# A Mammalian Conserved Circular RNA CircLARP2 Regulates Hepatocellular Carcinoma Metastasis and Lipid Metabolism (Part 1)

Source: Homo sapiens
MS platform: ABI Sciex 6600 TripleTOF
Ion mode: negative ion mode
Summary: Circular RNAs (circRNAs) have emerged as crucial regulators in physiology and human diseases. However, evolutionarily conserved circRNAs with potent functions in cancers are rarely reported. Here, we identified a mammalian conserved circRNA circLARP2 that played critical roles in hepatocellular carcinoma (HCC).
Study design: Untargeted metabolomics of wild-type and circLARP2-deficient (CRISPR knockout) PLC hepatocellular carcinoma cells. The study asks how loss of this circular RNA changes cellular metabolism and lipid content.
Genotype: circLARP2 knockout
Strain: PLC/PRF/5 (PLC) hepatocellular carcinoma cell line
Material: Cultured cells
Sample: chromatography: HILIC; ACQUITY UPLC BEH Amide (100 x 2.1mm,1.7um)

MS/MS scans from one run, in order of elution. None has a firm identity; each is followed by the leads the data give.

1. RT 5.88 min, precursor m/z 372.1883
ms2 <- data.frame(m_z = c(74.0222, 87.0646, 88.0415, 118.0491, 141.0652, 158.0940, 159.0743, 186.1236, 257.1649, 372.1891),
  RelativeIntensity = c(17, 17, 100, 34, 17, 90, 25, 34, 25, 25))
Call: Likely formula C15H27N5O6 ([M-H]-, ion C15H26N5O6-). A better scan would help confirm this.
Assigned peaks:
  88.0415: C3H6NO2-
  158.0940: C6H12N3O2-
  186.1236: C8H16N3O2-
  372.1891: C15H26N5O6- precursor
Chance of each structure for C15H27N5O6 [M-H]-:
  CC(N)C(=O)NC(C)C(=O)NC(C)C(=O)NC(C)C(=O)NC(C)C(=O)O (0.31)
  other (0.69)

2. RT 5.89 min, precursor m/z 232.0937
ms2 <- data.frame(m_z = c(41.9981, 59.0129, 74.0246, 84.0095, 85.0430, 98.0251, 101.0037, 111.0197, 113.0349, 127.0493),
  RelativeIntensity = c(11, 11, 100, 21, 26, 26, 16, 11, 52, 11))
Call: Ion formula probably C8H14N3O5-. Likely class: Carboxylic acids and derivatives.
Assigned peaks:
  41.9981: CNO-
  59.0129: C2H3O2-
  74.0246: C2H4NO2-
  84.0095: C3H2NO2-
  98.0251: C4H4NO2-
  111.0197: C4H3N2O2-
  113.0349: C4H5N2O2-
Chance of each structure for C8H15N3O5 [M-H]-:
  Asn-Thr, CC(O)C(NC(=O)C(N)CC(N)=O)C(=O)O (0.10)
  other (0.90)

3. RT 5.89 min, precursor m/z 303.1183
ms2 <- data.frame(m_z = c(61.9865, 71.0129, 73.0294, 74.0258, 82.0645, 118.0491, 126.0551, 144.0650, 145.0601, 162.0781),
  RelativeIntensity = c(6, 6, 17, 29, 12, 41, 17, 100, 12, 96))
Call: Low-mass fragments fit 74.0258 C2H4NO2-, 73.0294 C3H5O2-, 71.0129 C3H3O2-. Formula: undetermined. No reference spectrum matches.

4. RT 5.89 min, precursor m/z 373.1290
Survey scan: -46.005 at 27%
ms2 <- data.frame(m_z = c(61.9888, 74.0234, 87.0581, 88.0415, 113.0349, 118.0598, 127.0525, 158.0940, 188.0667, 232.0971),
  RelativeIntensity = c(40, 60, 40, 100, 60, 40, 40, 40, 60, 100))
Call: Low-mass fragments fit 113.0349 C4H5N2O2-, 88.0415 C3H6NO2-, 74.0234 C2H4NO2-. Formula: undetermined. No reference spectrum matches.

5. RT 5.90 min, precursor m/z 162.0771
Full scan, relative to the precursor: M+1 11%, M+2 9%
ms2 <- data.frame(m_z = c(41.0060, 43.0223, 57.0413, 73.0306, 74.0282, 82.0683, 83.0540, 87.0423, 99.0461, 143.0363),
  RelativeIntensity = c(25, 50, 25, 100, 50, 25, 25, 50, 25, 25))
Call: Ion formula C6H12NO4-; adduct and structure open. A better scan would help confirm this. Some main peaks are unassigned, so the spectrum may be mixed.

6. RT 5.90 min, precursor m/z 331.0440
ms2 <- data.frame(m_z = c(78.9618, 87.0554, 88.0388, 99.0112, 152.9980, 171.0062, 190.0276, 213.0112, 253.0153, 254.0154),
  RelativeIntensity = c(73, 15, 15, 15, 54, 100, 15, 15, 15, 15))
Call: Likely formula C9H17O11P ([M-H]-, ion C9H16O11P-). Some main peaks are unassigned, so the spectrum may be mixed.

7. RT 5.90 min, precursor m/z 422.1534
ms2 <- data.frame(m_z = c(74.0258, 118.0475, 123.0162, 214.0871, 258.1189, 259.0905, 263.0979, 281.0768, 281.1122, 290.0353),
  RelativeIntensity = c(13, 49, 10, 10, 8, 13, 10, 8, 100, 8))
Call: Low-mass fragments fit 74.0258 C2H4NO2-. Candidate ion formulas, none certain: C20H22F2N3O5- (score 0.13, explains 97%). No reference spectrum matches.

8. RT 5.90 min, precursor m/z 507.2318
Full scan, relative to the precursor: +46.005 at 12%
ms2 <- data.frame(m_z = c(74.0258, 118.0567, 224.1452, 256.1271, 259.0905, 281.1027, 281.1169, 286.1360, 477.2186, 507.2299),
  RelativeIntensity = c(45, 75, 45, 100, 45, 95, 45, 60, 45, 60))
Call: Likely formula C18H32N4O9 ([M+CH3COO]-, ion C20H35N4O11-). Another ion of the same compound would help confirm this.
Assigned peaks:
  74.0258: C2H4NO2-
  224.1452: C16H18N-
  281.1027: C14H17O6-
  281.1169: C18H17O3-
  477.2186: C19H33N4O10-
  507.2299: C20H35N4O11- precursor

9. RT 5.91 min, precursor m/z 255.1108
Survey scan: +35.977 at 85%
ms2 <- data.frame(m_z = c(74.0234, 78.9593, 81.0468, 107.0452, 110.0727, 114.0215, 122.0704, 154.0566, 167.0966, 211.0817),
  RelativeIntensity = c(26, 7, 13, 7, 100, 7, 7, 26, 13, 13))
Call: Ion formula probably C10H15N4O4-. A better scan would help confirm this.
Assigned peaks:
  81.0468: C4H5N2-
  107.0452: C2H7N2O3-
  110.0727: C5H8N3-
  211.0817: C8H11N4O3-
Chance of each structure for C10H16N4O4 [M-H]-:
  Thr-His, CC(O)C(N)C(=O)NC(Cc1cnc[nH]1)C(=O)O (0.21)
  other (0.79)

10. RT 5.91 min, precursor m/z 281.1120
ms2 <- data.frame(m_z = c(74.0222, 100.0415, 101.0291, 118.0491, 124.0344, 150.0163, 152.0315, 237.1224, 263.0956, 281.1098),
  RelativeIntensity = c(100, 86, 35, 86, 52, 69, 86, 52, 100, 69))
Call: Mass differences fit CO2 to 237.1224. Low-mass fragments fit 100.0415 C4H6NO2-. Formula: undetermined. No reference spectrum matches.

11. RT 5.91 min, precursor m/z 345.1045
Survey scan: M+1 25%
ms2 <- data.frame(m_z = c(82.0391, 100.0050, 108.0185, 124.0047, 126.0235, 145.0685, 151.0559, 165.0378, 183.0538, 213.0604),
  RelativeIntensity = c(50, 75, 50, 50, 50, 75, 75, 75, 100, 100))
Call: Mass differences fit C5H8O4 to 213.0604. Low-mass fragments fit 100.0050 C3H2NO3-. Formula: undetermined. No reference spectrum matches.

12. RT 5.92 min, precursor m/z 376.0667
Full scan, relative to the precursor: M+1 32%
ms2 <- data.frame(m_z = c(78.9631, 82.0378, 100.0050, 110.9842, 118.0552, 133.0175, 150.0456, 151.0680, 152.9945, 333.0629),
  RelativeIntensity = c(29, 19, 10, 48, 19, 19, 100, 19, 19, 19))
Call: Low-mass fragments fit 100.0050 C3H2NO3-. Formula: undetermined. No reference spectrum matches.

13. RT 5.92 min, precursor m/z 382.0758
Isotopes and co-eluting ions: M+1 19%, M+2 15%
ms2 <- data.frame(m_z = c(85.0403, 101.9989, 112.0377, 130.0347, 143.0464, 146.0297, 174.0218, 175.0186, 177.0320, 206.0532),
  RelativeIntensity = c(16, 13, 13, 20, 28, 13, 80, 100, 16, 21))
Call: Low-mass fragments fit 85.0403 C3H5N2O-. Formula: undetermined. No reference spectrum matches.

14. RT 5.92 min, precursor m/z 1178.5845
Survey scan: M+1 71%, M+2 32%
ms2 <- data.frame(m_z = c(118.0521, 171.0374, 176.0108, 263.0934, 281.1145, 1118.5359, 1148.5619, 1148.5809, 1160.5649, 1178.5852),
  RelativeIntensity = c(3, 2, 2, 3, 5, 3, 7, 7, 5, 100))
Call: Mass differences fit H2O to 1160.5649. Formula: undetermined. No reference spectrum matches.

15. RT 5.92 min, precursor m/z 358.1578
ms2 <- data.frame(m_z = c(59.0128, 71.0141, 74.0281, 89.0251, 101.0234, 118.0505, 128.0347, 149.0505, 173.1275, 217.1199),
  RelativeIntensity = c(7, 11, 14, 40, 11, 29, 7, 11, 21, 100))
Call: Low-mass fragments fit 118.0505 C4H8NO3-, 71.0141 C3H3O2-, 59.0128 C2H3O2-. Formula: undetermined. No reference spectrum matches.

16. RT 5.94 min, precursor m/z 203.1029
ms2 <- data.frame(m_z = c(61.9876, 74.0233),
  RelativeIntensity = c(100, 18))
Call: Ion formula C8H15N2O4-; adduct and structure open. A better scan would help confirm this. The spectrum may be mixed.
Assigned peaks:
  74.0233: C2H4NO2-

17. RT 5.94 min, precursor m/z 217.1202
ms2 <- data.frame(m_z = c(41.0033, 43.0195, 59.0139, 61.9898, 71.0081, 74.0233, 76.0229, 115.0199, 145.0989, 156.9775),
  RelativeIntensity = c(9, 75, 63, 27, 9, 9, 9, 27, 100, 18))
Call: Ion formula C9H17N2O4-; adduct and structure open. A better scan would help confirm this.
Assigned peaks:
  41.0033: C2HO-
  43.0195: C2H3O-
  59.0139: C2H3O2-
  74.0233: C2H4NO2-
  145.0989: C6H13N2O2-

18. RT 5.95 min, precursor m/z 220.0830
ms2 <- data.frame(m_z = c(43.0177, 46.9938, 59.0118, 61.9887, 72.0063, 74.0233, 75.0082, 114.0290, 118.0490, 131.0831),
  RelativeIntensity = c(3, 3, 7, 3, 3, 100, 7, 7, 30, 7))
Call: Likely formula C8H15NO6 ([M-H]-, ion C8H14NO6-).
Assigned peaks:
  74.0233: C2H4NO2-
  75.0082: C2H3O3-

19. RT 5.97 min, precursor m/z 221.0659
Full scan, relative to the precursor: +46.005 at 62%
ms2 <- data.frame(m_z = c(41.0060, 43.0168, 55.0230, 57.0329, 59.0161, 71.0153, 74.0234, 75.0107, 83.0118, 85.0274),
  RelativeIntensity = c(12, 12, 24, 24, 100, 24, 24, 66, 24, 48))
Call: Ion formula probably C8H13O7-. Some main peaks are unassigned, so the spectrum may be mixed.

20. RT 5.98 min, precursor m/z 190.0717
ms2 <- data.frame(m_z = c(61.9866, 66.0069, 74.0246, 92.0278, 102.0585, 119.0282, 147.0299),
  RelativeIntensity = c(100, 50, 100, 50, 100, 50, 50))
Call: Ion formula probably C7H12NO5-. A better scan would help confirm this. Some main peaks are unassigned, so the spectrum may be mixed. The spectrum may be mixed.

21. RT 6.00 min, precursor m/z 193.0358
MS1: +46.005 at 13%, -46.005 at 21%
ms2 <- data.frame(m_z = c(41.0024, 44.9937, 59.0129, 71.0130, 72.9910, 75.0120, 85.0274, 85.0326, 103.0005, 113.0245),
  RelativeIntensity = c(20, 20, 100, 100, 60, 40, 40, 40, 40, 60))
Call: Ion formula C6H9O7-; adduct and structure open. A better scan would help confirm this.
Assigned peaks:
  41.0024: C2HO-
  59.0129: C2H3O2-
  71.0130: C3H3O2-
  113.0245: C5H5O3-

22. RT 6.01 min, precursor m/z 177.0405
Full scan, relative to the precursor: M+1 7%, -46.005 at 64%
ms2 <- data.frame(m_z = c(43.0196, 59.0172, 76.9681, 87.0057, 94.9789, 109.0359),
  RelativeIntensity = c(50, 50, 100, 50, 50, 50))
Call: Ion formula probably C6H9O6-. Some main peaks are unassigned, so the spectrum may be mixed.

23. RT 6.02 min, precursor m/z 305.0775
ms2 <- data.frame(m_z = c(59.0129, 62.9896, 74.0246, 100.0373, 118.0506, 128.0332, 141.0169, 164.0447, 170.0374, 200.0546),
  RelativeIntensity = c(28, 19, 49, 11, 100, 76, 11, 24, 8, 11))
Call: Low-mass fragments fit 118.0506 C4H8NO3-, 74.0246 C2H4NO2-, 59.0129 C2H3O2-. Formula: undetermined. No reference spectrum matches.

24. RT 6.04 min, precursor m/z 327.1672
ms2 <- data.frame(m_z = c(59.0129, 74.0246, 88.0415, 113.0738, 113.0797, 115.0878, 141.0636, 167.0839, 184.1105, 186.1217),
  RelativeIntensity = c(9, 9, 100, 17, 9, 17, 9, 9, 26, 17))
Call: Likely formula C14H24N4O5 ([M-H]-, ion C14H23N4O5-).
Assigned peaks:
  59.0129: C2H3O2-
  74.0246: C2H4NO2-
  88.0415: C3H6NO2-
  115.0878: C5H11N2O-

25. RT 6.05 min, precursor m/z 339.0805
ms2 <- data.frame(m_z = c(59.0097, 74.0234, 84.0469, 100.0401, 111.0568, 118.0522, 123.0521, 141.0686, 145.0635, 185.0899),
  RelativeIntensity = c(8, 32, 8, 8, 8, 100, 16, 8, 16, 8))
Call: Low-mass fragments fit 111.0568 C5H7N2O-, 100.0401 C4H6NO2-, 74.0234 C2H4NO2-. Formula: undetermined. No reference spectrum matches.

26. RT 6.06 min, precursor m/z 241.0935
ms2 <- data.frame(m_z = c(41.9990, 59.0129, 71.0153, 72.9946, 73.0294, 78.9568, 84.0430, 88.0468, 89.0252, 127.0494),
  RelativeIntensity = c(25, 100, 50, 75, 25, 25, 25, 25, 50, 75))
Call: Likely formula C8H18O8 ([M-H]-, ion C8H17O8-).

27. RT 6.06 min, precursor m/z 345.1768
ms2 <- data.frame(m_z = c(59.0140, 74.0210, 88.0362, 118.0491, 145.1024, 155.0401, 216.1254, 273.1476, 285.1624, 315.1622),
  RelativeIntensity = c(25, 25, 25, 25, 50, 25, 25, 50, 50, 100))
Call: Ion formula probably C14H25N4O6-. Another ion of the same compound would help confirm this. The spectrum may be mixed.

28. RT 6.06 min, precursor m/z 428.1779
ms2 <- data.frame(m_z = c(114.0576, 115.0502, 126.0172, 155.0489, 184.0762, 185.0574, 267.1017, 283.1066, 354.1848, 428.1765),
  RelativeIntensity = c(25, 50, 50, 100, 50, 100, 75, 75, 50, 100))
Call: Low-mass fragments fit 115.0502 C4H7N2O2-. Formula: undetermined. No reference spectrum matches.

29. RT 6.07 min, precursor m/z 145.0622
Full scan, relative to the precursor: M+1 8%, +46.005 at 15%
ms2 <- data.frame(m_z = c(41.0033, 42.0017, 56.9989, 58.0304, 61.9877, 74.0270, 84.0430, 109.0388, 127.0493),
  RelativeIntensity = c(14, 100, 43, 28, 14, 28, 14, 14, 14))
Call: Ion formula C5H9N2O3-; adduct and structure open. A better scan would help confirm this. Some main peaks are unassigned, so the spectrum may be mixed.

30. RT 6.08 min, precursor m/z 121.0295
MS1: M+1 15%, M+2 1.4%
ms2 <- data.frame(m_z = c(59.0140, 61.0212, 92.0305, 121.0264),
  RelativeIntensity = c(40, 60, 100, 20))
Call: Ion formula probably C7H5O2-. A better scan would help confirm this. Some main peaks are unassigned, so the spectrum may be mixed.
